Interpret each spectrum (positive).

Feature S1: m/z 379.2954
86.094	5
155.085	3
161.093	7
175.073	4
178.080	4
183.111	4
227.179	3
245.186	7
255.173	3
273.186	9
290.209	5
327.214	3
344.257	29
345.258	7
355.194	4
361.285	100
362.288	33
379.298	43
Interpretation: Tentative composition C22H39N2O3+. A better scan would help confirm this. RT 3.2 min.
Fragment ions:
183.111 C9H15N2O2+
245.186 C12H25N2O3+
290.209 C18H28NO2+ (C4H11NO lost)
344.257 C22H34NO2+ (H2O + NH3 lost)
361.285 C22H37N2O2+ (H2O lost)
379.298 precursor

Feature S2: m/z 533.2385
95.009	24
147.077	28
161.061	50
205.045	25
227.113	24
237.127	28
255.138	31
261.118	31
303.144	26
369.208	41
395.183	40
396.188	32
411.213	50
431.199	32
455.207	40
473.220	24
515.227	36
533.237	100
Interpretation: Tentative composition C29H33N4O6+. RT 3.4 min.
Fragment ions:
147.077 C8H9N3+•
205.045 C6H9N2O6+
227.113 C9H15N4O3+
237.127 C17H17O+
255.138 C17H19O2+
261.118 C9H17N4O5+
303.144 C15H19N4O3+
396.188 C22H26N3O4+
411.213 C25H31O5+
455.207 C27H27N4O3+ (C2H6O3 lost)
515.227 C29H31N4O5+ (H2O lost)
533.237 precursor

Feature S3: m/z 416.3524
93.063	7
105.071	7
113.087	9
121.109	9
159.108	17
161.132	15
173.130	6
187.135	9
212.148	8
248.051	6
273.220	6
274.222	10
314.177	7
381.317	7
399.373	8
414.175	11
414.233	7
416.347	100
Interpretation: Composition C27H46NO2+; not identified further. RT 3.4 min.

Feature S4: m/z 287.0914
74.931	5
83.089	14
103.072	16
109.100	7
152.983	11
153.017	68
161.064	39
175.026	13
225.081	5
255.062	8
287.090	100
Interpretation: [M+H]+ of C16H14O5; a weak lead is isosakuranetin, COc1ccc(C2CC(=O)c3c(O)cc(O)cc3O2)cc1 or something close to it. RT 3.5 min.

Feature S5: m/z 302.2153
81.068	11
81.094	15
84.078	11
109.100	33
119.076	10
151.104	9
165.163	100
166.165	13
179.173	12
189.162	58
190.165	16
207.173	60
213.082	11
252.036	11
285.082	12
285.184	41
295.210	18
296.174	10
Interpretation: Composition C16H32NO2S+; not identified further. A better scan would help confirm this. RT 3.7 min.
Fragment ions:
109.100 C8H13+
165.163 C12H21+
189.162 C14H21+
207.173 C14H23O+ (C2H9NOS lost)

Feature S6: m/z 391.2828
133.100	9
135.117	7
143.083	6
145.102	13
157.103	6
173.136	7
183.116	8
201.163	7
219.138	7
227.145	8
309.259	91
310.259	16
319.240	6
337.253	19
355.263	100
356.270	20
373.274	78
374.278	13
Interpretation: [M+H]+ of C24H38O4; best candidate, uncertain: 12-Ketolithocholic acid, CC(CCC(=O)O)C1CCC2C3CCC4CC(O)CCC4(C)C3CC(=O)C12C. Likely class: Steroids and steroid derivatives. RT 3.9 min.
Fragment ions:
133.100 C10H13+
183.116 C14H15+
201.163 C15H21+
219.138 C14H19O2+
319.240 C24H31+ (H8O4 lost)
355.263 C24H35O2+ (2 H2O lost)
356.270 C24H36O2+•
373.274 C24H37O3+ (H2O lost)
Structure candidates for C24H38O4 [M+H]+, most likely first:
12-Ketolithocholic acid, CC(CCC(=O)O)C1CCC2C3CCC4CC(O)CCC4(C)C3CC(=O)C12C 58%
CC(CCC(=O)O)C1CCC2C3CCC4CCCCC4(C)C3C(=O)C(O)C12C 7%
3beta-Hydroxy-11-oxo-5beta-cholan-24-oic Acid, CC(CCC(=O)O)C1CCC2C3CCC4CC(O)CCC4(C)C3C(=O)CC12C 4%
3a,7k-chenodeoxy-cholic-acid, CC(CCC(=O)O)C1CCC2C3C(=O)CC4CC(O)CCC4(C)C3CCC12C 4%
7beta-Hydroxy-12-oxo-5beta-cholan-24-oic Acid, CC(CCC(=O)O)C1CCC2C3C(O)CC4CCCCC4(C)C3CC(=O)C12C 4%
other 23%

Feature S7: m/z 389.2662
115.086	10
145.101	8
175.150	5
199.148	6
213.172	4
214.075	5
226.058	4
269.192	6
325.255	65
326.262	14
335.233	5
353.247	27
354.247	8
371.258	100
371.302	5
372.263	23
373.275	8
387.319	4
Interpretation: Likely formula C24H36O4 ([M+H]+, ion C24H37O4+). A better scan would help confirm this. RT 4.0 min.
Fragment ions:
145.101 C11H13+
199.148 C15H19+
335.233 C24H31O+ (3 H2O lost)
353.247 C24H33O2+ (2 H2O lost)
371.258 C24H35O3+ (H2O lost)
Structure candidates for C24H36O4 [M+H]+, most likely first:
3,12-Diketocholanic acid, CC(CCC(=O)O)C1CCC2C3CCC4CC(=O)CCC4(C)C3CC(=O)C12C 30%
7,12-Dioxo-5beta-cholan-24-oic acid, CC(CCC(=O)O)C1CCC2C3C(=O)CC4CCCCC4(C)C3CC(=O)C12C 17%
3beta-Hydroxy-11-oxo-5beta-chol-8-en-24-oic Acid, CC(CCC(=O)O)C1CCC2C3=C(C(=O)CC21C)C1(C)CCC(O)CC1CC3 12%
3alpha-Hydroxy-15-oxo-5beta-chol-8-en-24-oic Acid, CC(CCC(=O)O)C1CC(=O)C2C3=C(CCC21C)C1(C)CCC(O)CC1CC3 7%
3alpha-Hydroxy-12-oxo-5beta-chol-8-en-24-oic Acid, CC(CCC(=O)O)C1CCC2C3=C(CC(=O)C21C)C1(C)CCC(O)CC1CC3 3%
other 31%

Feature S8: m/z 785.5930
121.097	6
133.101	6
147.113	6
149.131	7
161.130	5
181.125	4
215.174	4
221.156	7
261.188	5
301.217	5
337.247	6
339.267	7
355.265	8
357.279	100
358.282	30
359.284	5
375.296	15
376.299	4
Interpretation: Composition C48H81O8+; not identified further. A better scan would help confirm this. RT 4.2 min.
Fragment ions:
133.101 C10H13+
339.267 C24H35O+
357.279 C24H37O2+

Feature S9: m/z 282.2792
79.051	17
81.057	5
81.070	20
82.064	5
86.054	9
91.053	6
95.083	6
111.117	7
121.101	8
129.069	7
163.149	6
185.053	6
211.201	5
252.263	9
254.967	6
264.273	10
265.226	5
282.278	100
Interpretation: Likely formula C18H35NO ([M+H]+, ion C18H36NO+). RT 4.4 min.

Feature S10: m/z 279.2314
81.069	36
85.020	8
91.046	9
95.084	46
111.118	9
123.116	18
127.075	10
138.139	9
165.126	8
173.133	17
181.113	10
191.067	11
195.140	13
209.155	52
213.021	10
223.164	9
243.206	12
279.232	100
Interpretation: Composition C18H31O2+; not identified further. RT 4.8 min.

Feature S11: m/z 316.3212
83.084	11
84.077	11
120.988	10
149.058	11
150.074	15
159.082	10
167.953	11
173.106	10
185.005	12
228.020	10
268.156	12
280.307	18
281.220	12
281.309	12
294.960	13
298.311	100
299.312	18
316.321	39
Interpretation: Tentative composition C19H42NO2+. RT 4.8 min.

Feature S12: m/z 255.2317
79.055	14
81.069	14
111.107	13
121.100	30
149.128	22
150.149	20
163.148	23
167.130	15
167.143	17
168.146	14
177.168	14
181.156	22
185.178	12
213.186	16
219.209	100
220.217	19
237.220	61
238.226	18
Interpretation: Composition C16H31O2+; not identified further. RT 4.9 min.

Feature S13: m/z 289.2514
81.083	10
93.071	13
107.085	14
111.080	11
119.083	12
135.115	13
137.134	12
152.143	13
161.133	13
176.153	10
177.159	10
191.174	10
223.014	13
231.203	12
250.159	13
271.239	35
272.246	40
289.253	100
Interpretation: Losses from the precursor: H2O to 271.239. By mass alone: 107.085 C8H11+. RT 4.9 min.

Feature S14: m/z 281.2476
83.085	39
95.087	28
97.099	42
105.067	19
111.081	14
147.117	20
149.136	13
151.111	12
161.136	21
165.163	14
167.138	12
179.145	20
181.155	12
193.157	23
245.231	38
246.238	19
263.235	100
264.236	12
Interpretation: Composition C18H33O2+; not identified further. RT 5.0 min.

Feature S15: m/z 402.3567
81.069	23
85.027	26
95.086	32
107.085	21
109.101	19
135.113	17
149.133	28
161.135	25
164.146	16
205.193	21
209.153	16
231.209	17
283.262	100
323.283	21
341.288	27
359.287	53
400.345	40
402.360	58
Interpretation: By mass alone: 109.101 C8H13+, 107.085 C8H11+, 81.069 C6H9+. RT 5.2 min.

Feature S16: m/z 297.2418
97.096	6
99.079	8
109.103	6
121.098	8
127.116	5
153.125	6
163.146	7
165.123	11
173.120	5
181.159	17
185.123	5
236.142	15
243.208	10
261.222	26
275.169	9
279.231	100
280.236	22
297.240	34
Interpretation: Likely formula C18H32O3 ([M+H]+, ion C18H33O3+). A better scan would help confirm this. RT 5.3 min.
Fragment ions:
163.146 C12H19+
279.231 C18H31O2+ (H2O lost)
297.240 precursor

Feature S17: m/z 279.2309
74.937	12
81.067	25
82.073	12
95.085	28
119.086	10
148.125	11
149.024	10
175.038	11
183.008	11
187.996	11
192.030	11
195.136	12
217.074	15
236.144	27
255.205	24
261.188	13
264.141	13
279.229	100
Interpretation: Tentative composition C18H31O2+. Some main peaks are unassigned, so the spectrum may be mixed. RT 5.3 min.

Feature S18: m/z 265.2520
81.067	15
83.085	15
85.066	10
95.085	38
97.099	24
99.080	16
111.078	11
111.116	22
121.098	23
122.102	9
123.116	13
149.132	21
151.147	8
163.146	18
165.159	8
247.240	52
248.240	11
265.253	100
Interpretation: Composition C18H33O+; not identified further. A better scan would help confirm this. RT 5.5 min.
Fragment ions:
83.085 C6H11+
95.085 C7H11+
99.080 C6H11O+
111.116 C8H15+
123.116 C9H15+
149.132 C11H17+
151.147 C11H19+
247.240 C18H31+ (H2O lost)
265.253 precursor

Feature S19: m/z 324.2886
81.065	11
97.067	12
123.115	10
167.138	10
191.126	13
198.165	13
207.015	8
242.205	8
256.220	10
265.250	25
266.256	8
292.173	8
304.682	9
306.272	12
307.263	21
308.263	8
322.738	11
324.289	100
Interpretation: Composition C20H38NO2+; not identified further. RT 5.5 min.

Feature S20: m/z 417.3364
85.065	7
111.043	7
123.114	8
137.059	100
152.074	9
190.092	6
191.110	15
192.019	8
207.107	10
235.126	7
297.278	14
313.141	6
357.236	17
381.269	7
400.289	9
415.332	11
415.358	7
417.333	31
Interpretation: Tentative composition C27H45O3+. RT 5.5 min.
Fragment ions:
85.065 C5H9O+
111.043 C6H7O2+
137.059 C8H9O2+
297.278 C19H37O2+

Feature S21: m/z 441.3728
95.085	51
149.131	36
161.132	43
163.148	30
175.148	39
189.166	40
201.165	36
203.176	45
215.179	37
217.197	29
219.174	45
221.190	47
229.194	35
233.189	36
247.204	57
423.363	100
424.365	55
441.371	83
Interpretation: Composition C30H49O2+; not identified further. RT 5.6 min.
Fragment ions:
95.085 C7H11+
161.132 C12H17+
163.148 C12H19+
175.148 C13H19+
215.179 C16H23+
219.174 C15H23O+
221.190 C15H25O+
229.194 C17H25+
233.189 C16H25O+
247.204 C17H27O+
424.365 C30H48O+•
441.371 precursor

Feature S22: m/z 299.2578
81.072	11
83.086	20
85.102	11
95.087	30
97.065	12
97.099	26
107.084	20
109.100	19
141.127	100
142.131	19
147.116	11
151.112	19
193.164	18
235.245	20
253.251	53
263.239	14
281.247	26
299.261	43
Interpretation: Composition C18H35O3+; not identified further. A better scan would help confirm this. RT 5.7 min.
Fragment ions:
83.086 C6H11+
97.065 C6H9O+
109.100 C8H13+
141.127 C9H17O+
147.116 C11H15+
253.251 C17H33O+ (CH2O2 lost)
281.247 C18H33O2+ (H2O lost)

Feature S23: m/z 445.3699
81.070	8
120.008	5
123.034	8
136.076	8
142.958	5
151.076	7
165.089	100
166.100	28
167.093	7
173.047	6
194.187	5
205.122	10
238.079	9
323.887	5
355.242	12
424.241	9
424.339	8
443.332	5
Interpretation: Composition C29H49O3+; not identified further. A better scan would help confirm this. Some main peaks are unassigned, so the spectrum may be mixed. RT 5.7 min.

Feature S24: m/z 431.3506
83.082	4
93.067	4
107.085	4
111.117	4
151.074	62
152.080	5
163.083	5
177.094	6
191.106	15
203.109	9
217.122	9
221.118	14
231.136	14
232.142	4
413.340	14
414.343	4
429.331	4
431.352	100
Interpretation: Tentative composition C28H47O3+. RT 5.8 min.
Fragment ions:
107.085 C8H11+
111.117 C8H15+
151.074 C9H11O2+
191.106 C12H15O2+
217.122 C14H17O2+
231.136 C15H19O2+
413.340 C28H45O2+ (H2O lost)
431.352 precursor
Structure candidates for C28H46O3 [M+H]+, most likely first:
Cc1c(O)cc2c(c1C)OC(C)(CCCC(C)CCCC(C)CCCC(C)C)CC2=O 8%
Cc1cc(O)c(C=O)c2c1OC(C)(CCCC(C)CCCC(C)CCCC(C)C)CC2 5%
Cc1c(O)cc2c(c1C=O)OC(C)(CCCC(C)CCCC(C)CCCC(C)C)CC2 5%
Cc1c(O)cc2c(c1C)OC(C)(C(=O)CCC(C)CCCC(C)CCCC(C)C)CC2 (in silico) 3%
other 79%

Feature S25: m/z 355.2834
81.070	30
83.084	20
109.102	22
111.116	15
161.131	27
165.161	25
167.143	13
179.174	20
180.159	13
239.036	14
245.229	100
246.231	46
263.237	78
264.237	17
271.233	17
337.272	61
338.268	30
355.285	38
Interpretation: Composition C21H39O4+; not identified further. Some main peaks are unassigned, so the spectrum may be mixed. RT 5.9 min.

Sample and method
Organism or sample type: Homo sapiens
Instrument: maXis
Study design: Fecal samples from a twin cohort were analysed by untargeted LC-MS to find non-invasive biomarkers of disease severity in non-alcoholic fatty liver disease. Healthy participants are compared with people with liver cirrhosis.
Material: feces
Extract: methanol-water (1:1)
Method: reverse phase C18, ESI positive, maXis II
Clinical group: liver cirrhosis
Dataset: twin study
Accession: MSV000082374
